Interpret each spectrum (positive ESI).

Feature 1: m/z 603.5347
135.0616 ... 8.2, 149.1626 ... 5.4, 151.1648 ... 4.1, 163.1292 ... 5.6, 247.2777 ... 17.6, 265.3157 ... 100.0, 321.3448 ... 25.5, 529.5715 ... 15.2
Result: Tentative composition C39H71O4+. Much of the strong signal is not assigned to this ion. Elutes at 1542 s.

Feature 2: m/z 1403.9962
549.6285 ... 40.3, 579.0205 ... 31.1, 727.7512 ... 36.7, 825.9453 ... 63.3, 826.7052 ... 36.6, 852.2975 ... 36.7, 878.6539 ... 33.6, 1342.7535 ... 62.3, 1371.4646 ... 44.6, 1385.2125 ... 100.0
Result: Tentative composition C77H145O17P2+. This ion alone may not settle the call. Elutes at 1540 s.

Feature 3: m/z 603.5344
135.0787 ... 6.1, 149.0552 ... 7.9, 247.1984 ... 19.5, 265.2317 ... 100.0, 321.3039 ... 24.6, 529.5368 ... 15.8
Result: Tentative composition C39H71O4+. Much of the strong signal is not assigned to this ion. Elutes at 1574 s.

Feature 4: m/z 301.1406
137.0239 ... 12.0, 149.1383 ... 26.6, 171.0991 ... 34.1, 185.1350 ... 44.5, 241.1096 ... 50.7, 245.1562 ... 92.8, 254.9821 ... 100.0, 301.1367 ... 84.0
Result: Tentative composition C16H22NaO4+. This scan alone may not settle the call. Elutes at 1572 s.

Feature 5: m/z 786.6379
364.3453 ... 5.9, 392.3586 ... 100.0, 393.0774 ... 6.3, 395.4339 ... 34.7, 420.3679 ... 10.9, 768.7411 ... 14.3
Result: The ion is C45H89NO7P+. Likely class: Glycerophospholipids. This scan alone may not settle the call. Elutes at 1501 s.

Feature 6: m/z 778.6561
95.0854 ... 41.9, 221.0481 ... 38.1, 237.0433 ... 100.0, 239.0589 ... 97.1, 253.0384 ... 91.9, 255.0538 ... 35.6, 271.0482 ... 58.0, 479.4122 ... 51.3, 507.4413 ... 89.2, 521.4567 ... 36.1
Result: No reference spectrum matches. No formula scored well. Small ions: 95.0854 C7H11+. Elutes at 1597 s.

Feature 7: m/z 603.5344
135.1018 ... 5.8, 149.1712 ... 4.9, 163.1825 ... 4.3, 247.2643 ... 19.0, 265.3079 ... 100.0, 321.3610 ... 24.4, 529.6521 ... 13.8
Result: Tentative composition C39H71O4+. Much of the strong signal is not assigned to this ion. Elutes at 1552 s.

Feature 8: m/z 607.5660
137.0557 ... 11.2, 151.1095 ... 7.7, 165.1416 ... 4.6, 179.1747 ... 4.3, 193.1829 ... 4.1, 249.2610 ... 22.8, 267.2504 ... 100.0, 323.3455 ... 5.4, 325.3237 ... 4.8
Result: The ion is C39H75O4+. This scan alone may not settle the call. Elutes at 1518 s.

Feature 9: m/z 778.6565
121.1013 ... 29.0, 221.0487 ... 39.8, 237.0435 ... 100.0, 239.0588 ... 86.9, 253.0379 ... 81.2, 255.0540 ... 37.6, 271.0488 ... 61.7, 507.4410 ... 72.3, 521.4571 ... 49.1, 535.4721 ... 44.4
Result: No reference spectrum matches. No formula scored well. Small ions: 121.1013 C9H13+. Elutes at 1606 s.

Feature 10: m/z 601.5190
95.0854 ... 15.5 (C7H11+), 97.1011 ... 4.9 (C7H13+), 109.1013 ... 10.4 (C8H13+), 121.1013 ... 8.0 (C9H13+), 123.1170 ... 7.4 (C9H15+), 135.1171 ... 8.5 (C10H15+), 149.1327 ... 5.2 (C11H17+), 263.2374 ... 8.9 (C18H31O+), 265.2531 ... 12.3 (C18H33O+), 601.5201 ... 100.0 (C39H69O4+ (precursor))
Result: Ion C39H69O4+, likely [M+H-H2O]+ of C39H70O5; structure open. Elutes at 1540 s.

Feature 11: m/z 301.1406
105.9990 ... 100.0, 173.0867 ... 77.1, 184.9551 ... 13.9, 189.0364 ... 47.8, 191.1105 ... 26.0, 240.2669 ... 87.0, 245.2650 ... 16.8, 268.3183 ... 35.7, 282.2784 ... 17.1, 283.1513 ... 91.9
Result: Tentative composition C16H22NaO4+. This scan alone may not settle the call. Elutes at 1594 s.

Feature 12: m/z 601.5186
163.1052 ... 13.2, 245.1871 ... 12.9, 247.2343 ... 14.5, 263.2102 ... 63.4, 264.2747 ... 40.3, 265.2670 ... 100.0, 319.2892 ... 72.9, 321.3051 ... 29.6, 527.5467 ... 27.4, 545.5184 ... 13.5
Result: Tentative composition C39H69O4+. This scan alone may not settle the call. Much of the strong signal is not assigned to this ion. Elutes at 1513 s.

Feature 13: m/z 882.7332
95.0854 ... 4.9 (C7H11+), 121.1012 ... 4.2 (C9H13+), 149.1326 ... 4.7 (C11H17+), 197.0811 ... 100.0 (C10H13O4+ (piece *Cc1c(C)c(O)c(OC)c(OC)c1O))
Result: [M+NH4]+ of C59H92O4, probably Ubiquinol, COc1c(O)c(C)c(CC=C(C)CCC=C(C)CCC=C(C)CCC=C(C)CCC=C(C)CCC=C(C)CCC=C(C)CCC=C(C)CCC=C(C)CCC=C(C)C)c(O)c1OC. Likely class: Prenol lipids. Elutes at 1570 s.
Possible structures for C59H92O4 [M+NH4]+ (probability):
- Ubiquinol, COc1c(O)c(C)c(CC=C(C)CCC=C(C)CCC=C(C)CCC=C(C)CCC=C(C)CCC=C(C)CCC=C(C)CCC=C(C)CCC=C(C)CCC=C(C)C)c(O)c1OC: 0.73
- other: 0.27

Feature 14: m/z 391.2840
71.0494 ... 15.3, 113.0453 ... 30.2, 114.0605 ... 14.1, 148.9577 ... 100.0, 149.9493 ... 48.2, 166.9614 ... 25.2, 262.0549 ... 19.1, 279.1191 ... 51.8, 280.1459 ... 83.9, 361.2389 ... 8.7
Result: Tentative composition C24H39O4+. Much of the strong signal is not assigned to this ion. Elutes at 1587 s.

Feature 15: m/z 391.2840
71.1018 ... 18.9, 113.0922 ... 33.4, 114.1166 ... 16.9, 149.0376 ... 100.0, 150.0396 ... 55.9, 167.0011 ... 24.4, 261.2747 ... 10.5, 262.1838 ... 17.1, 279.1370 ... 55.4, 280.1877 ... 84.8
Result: Tentative composition C24H39O4+. This scan alone may not settle the call. Much of the strong signal is not assigned to this ion. Elutes at 1595 s.

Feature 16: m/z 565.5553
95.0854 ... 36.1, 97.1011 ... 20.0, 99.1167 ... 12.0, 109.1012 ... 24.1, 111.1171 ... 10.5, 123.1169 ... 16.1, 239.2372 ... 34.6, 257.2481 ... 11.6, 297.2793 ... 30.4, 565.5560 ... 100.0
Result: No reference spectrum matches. Tentative formulas, best first: C37H73O3+ 0.88. Top candidate: [M+H]+ of C37H72O3. Assuming C37H73O3+: peaks explained: 297.2793 C19H37O2+, 257.2481 C16H33O2+, 239.2372 C16H31O+, 123.1169 C9H15+, 111.1171 C8H15+, 109.1012 C8H13+, 99.1167 C7H15+, 97.1011 C7H13+, 95.0854 C7H11+. Elutes at 1521 s.

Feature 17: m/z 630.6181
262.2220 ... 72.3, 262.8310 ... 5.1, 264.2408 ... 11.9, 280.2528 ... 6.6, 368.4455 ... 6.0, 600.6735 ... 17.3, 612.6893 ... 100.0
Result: Reads as inorganic or metal-containing ion. Elutes at 1500 s.

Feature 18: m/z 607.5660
95.0854 ... 93.8 (C7H11+), 97.1011 ... 44.4 (C7H13+), 109.1013 ... 67.4 (C8H13+), 111.1169 ... 25.2 (C8H15+), 123.1170 ... 40.9 (C9H15+), 137.1328 ... 19.1 (C10H17+), 151.1483 ... 7.2 (C11H19+), 249.2583 ... 8.5 (C18H33+), 267.2688 ... 20.5 (C18H35O+), 607.5675 ... 100.0 (C39H75O4+ (precursor))
Result: The ion is C39H75O4+. Likely class: Glycerolipids. Elutes at 1517 s.

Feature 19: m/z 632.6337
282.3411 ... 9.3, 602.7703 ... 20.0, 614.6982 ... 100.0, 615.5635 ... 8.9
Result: Reads as inorganic or metal-containing ion. Elutes at 1534 s.

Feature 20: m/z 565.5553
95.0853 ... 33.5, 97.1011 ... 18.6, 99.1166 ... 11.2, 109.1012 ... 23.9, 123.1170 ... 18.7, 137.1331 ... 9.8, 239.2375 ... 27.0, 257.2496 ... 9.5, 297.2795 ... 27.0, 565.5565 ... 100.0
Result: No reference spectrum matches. Tentative formulas, best first: C37H73O3+ 0.85. Top candidate: [M+H]+ of C37H72O3. Assuming C37H73O3+: fragment formulas: 297.2795 C19H37O2+, 239.2375 C16H31O+, 137.1331 C10H17+, 123.1170 C9H15+, 109.1012 C8H13+, 99.1166 C7H15+, 97.1011 C7H13+, 95.0853 C7H11+. Elutes at 1530 s.

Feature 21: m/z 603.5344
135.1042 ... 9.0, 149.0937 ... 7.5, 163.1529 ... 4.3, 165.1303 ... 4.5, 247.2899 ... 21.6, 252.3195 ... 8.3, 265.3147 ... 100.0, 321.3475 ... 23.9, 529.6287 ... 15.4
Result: The ion is C39H71O4+. This scan alone may not settle the call. Much of the strong signal is not assigned to this ion. Elutes at 1533 s.

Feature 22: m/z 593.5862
95.0853 ... 40.2 (C7H11+), 97.1011 ... 23.7 (C7H13+), 99.1170 ... 14.0 (C7H15+), 109.1012 ... 31.6 (C8H13+), 111.1168 ... 14.9 (C8H15+), 123.1171 ... 20.3 (C9H15+), 239.2364 ... 15.3 (C16H31O+), 297.2775 ... 12.7, 353.3415 ... 17.7 (C23H45O2+), 593.5877 ... 100.0 (C39H77O3+ (precursor))
Result: Tentative composition C39H77O3+. This ion alone may not settle the call. Elutes at 1568 s.

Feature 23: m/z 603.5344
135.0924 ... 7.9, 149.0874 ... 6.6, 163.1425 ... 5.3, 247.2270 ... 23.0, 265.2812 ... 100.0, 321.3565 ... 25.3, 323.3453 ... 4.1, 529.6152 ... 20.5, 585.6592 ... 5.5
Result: The ion is C39H71O4+. This scan alone may not settle the call. Much of the strong signal is not assigned to this ion. Elutes at 1589 s.

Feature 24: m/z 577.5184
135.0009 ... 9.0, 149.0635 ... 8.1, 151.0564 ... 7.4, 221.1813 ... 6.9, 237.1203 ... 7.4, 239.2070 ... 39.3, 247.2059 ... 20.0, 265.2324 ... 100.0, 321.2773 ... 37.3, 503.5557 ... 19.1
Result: The ion is C37H69O4+. This scan alone may not settle the call. Elutes at 1578 s.

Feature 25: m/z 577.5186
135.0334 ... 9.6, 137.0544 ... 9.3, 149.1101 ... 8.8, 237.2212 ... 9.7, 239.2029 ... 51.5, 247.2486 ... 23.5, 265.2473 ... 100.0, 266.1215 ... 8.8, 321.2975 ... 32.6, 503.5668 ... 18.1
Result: Tentative composition C37H69O4+. Elutes at 1556 s.

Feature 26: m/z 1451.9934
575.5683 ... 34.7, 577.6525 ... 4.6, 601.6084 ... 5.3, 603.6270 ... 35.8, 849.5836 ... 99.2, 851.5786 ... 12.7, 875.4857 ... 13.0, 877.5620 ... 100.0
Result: Tentative composition C79H146NaO17P2+. This scan alone may not settle the call. Much of the strong signal is not assigned to this ion. Elutes at 1546 s.

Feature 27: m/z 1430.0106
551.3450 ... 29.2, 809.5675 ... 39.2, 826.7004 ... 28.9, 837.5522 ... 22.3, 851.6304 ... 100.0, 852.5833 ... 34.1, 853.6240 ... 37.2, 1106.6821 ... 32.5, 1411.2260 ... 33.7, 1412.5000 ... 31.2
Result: Tentative composition C79H147O17P2+. This ion alone may not settle the call. Much of the strong signal is not assigned to this ion. Elutes at 1549 s.

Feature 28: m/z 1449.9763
95.0852 ... 5.2 (C7H11+), 135.1167 ... 5.1 (C10H15+), 176.9928 ... 7.5 (C3H7NaO5P+), 256.9583 ... 14.4 (C3H8NaO8P2+), 265.2540 ... 5.3, 274.9694 ... 100.0 (C3H10NaO9P2+), 573.4908 ... 7.1, 575.5040 ... 39.4, 601.5192 ... 37.4, 603.5291 ... 6.3
Result: Tentative composition C79H144NaO17P2+. Elutes at 1517 s.

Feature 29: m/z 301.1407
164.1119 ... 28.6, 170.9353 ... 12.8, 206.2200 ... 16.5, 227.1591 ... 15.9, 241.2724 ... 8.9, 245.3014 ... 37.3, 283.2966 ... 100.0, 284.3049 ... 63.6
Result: Tentative composition C16H22NaO4+. Elutes at 1561 s.

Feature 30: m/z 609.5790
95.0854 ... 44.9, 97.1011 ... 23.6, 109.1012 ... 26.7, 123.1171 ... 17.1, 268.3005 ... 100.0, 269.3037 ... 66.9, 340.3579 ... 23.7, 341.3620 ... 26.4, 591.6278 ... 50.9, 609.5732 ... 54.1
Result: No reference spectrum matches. No formula scored well. Small ions: 123.1171 C9H15+, 109.1012 C8H13+, 97.1011 C7H13+, 95.0854 C7H11+. Elutes at 1527 s.

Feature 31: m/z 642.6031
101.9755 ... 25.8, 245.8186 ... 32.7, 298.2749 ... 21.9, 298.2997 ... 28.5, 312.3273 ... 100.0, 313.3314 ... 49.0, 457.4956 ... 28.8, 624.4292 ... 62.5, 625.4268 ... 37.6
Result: The ion is C39H80NO5+. Elutes at 1520 s.

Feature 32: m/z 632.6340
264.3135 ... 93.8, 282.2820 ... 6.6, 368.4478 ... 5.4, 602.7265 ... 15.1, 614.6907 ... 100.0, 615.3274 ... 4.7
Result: Reads as inorganic or metal-containing ion. Elutes at 1542 s.

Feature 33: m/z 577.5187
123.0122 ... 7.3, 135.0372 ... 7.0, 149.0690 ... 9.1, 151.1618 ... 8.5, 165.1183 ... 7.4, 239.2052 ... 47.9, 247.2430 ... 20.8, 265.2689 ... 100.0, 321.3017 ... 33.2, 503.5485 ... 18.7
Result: The ion is C37H69O4+. This scan alone may not settle the call. Much of the strong signal is not assigned to this ion. Elutes at 1566 s.

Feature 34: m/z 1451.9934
95.0853 ... 5.8 (C7H11+), 121.1014 ... 5.6 (C9H13+), 176.9931 ... 4.6 (C3H7NaO5P+), 256.9598 ... 13.9 (C3H8NaO8P2+), 265.2538 ... 9.6 (C18H33O+), 274.9696 ... 100.0 (C3H10NaO9P2+), 575.5038 ... 46.6, 577.5240 ... 5.7, 601.5186 ... 6.8, 603.5352 ... 46.1
Result: Ion C79H146NaO17P2+, likely [M+Na]+ of C79H146O17P2; structure open. Likely class: Glycerophospholipids. Elutes at 1545 s.

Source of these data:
Source: Homo sapiens
MS platform: LTQ Orbitrap Velos
Sample metadata: method: positive ion mode lipidomics, LC-MS/MS; strain: HEK293T cell line; genotype: empty vector control; material: cultured cells (lipid extract)
Project: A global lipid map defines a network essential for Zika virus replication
Tags: lipidomics, Zika virus
